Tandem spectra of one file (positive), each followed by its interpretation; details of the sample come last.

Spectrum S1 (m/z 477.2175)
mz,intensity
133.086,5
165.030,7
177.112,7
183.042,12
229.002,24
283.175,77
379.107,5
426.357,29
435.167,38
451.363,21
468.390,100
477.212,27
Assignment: Best ion formula, uncertain: C22H39O7P2+. This scan alone may not settle the call. RT = 95 s

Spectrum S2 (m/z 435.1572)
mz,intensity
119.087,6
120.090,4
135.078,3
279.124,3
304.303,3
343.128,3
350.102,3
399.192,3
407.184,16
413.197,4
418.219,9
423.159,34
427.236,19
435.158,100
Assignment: Best ion formula, uncertain: C24H28KO5+. This ion alone may not settle the call. RT = 53 s

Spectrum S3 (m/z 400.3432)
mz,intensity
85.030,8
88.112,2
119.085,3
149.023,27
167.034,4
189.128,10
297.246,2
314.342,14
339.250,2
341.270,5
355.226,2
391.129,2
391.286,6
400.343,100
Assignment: Best ion formula, uncertain: C23H46NO4+. RT = 92 s

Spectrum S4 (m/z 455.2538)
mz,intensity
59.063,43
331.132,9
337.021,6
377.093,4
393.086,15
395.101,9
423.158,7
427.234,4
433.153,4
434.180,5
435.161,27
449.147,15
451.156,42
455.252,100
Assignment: Composition C26H35N2O5+; not identified further. This ion alone may not settle the call. RT = 54 s

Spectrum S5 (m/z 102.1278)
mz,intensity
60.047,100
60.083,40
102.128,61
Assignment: Best ion formula, uncertain: C6H16N+. Some main peaks are unassigned, so the spectrum may be mixed. RT = 81 s

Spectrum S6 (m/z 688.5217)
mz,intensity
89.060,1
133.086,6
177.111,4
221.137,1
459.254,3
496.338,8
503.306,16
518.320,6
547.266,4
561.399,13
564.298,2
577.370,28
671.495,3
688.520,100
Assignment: Best ion formula, uncertain: C34H74NO12+. RT = 93 s

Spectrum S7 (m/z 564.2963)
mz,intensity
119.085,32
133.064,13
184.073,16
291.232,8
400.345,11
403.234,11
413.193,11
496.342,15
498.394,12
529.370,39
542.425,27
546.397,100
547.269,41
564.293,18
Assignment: Neutral losses: NH3 to 547.269. By mass alone: 119.085 C9H11+. Formula: undetermined. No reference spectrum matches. RT = 82 s

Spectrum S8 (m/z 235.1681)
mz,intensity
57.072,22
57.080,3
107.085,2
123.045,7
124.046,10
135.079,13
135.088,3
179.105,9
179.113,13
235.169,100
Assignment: Best ion formula, uncertain: C15H23O2+. This scan alone may not settle the call. RT = 86 s

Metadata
Organism or sample type: Mus musculus
Sample metadata: genotype: wild type; material: retinal tissue; time: 1 year old
Study: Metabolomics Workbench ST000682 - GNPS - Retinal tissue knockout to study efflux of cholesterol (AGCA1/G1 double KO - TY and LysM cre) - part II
